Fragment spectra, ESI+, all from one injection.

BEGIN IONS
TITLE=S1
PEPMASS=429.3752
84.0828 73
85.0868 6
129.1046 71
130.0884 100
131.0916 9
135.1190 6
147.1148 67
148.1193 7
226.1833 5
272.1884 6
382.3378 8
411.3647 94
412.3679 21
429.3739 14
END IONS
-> Tentatively 6-amino-2-(12-hydroxyoctadecanoylamino)hexanoic acid, CCCCCCC(O)CCCCCCCCCCC(=O)NC(CCCCN)C(=O)O or a related isomer (C24H48N2O4, [M+H]+). Likely class: Carboxylic acids and derivatives. Confidence 0.52. Eluted at 5.6 min.
Fragment ions: 84.0828 = C5H10N+ | 129.1046 = C6H13N2O+ | 130.0884 = C6H12NO2+ | 135.1190 = C10H15+ | 147.1148 = C6H15N2O2+ | 226.1833 = C13H24NO2+ | 272.1884 = C14H26NO4+ | 382.3378 = C23H44NO3+ | 411.3647 = C24H47N2O3+ | 429.3739 = precursor
Chance of each structure for C24H48N2O4 [M+H]+: 6-amino-2-(12-hydroxyoctadecanoylamino)hexanoic acid, CCCCCCC(O)CCCCCCCCCCC(=O)NC(CCCCN)C(=O)O: 0.26 | CCCCCCC(O)CCCCCCCCCCC(=O)NCCCCC(N)C(=O)O (in silico): 0.03 | other: 0.71

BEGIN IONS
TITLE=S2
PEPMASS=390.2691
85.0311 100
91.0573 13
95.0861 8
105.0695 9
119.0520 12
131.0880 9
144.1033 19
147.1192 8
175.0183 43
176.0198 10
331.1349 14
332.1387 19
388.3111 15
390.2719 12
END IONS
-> Tentative composition C23H36NO4+. This scan alone may not settle the call. Some main peaks are unassigned, so the spectrum may be mixed. Eluted at 5.7 min.

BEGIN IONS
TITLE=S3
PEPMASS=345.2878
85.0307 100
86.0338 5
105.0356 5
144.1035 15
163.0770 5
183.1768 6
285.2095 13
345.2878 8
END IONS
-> Small ions: 85.0307 C4H5O2+. Tentative formulas, best first: C17H37N4O3+ 0.25. Eluted at 5.7 min.

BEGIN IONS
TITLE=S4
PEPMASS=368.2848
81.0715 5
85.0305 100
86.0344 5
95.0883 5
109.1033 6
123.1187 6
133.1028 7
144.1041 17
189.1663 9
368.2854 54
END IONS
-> Tentative composition C21H38NO4+. Likely class: Fatty Acyls. This scan alone may not settle the call. Confidence 0.88. Eluted at 5.7 min.
Fragment ions: 81.0715 = C6H9+ | 85.0305 = C4H5O2+ | 109.1033 = C8H13+ | 123.1187 = C9H15+ | 133.1028 = C10H13+ | 144.1041 = C7H14NO2+ | 189.1663 = C14H21+ | 368.2854 = precursor

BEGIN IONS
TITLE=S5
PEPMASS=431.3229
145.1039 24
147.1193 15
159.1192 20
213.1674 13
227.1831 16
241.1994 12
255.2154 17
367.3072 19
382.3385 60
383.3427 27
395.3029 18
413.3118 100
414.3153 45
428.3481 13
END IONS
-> Mass differences fit H2O to 413.3118, 2 H2O to 395.3029, CH2O2 + H2O to 367.3072. Eluted at 5.5 min.

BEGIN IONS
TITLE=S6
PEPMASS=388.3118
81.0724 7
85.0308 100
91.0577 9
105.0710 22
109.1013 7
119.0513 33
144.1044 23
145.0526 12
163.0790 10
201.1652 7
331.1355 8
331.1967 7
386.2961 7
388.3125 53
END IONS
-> Small ions: 144.1044 C7H14NO2+, 85.0308 C4H5O2+. Eluted at 5.7 min.

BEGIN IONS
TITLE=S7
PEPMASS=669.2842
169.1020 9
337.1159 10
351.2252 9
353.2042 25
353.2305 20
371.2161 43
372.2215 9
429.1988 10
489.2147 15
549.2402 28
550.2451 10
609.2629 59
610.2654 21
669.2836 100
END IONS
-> Mass differences fit C2H4O2 to 609.2629. Tentative formulas, best first: C36H46O10P+ 0.10. Eluted at 5.4 min.

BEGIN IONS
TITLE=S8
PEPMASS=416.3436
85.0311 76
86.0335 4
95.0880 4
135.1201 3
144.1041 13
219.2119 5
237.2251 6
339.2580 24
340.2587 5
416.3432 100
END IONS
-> Composition C23H46NO5+; not identified further. Eluted at 5.6 min.

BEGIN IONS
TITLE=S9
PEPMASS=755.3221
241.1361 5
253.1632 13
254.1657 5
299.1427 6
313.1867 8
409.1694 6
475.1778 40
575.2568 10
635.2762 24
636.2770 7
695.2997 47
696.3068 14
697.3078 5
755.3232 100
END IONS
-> Mass differences fit C2H4O2 to 695.2997, C6H12O6 to 575.2568. Eluted at 5.6 min.

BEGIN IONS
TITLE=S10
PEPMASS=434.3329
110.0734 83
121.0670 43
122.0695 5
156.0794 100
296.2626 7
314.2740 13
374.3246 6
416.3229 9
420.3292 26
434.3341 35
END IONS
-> Tentative formulas, best first: C23H48NO4S+ 0.12. Eluted at 5.6 min.

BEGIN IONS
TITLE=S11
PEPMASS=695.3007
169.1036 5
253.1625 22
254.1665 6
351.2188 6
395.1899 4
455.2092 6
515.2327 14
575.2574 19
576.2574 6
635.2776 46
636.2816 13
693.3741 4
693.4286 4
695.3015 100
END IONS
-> Mass differences fit C2H4O2 to 635.2776, C6H12O6 to 515.2327. Eluted at 5.5 min.

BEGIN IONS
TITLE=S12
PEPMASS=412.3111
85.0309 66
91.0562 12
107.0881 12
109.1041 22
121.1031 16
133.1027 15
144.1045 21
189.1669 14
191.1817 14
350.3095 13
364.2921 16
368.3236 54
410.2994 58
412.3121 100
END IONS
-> Tentative composition C23H42NO5+. This scan alone may not settle the call. Eluted at 5.6 min.

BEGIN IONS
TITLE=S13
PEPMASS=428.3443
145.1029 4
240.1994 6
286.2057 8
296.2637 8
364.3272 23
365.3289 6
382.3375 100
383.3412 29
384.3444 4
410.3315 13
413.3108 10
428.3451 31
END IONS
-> Mass differences fit H2O to 410.3315, CH2O2 to 382.3375, CH2O2 + H2O to 364.3272. Tentative formulas, best first: C23H46N3O4+ 0.17. Eluted at 5.5 min.

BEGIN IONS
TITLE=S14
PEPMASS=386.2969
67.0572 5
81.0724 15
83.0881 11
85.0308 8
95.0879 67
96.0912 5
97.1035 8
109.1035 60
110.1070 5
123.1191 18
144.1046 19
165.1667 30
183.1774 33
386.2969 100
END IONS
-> Small ions: 123.1191 C9H15+, 109.1035 C8H13+, 97.1035 C7H13+, 95.0879 C7H11+, 85.0308 C4H5O2+. Eluted at 5.5 min.

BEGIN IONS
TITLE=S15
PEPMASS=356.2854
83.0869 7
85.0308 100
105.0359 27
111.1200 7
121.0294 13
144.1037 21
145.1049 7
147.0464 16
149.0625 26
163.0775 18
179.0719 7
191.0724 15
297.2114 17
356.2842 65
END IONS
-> Mass differences fit C3H9N to 297.2114. Small ions: 83.0869 C6H11+. Eluted at 5.7 min.

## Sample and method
Sample origin: Homo sapiens
MS platform: maXis
Preparation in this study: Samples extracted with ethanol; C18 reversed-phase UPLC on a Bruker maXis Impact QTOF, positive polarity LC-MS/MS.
Method: C18 RP-UPLC maXis Impact positive mode
Material: feces
Clinical group: healthy late preterm infant
Tags: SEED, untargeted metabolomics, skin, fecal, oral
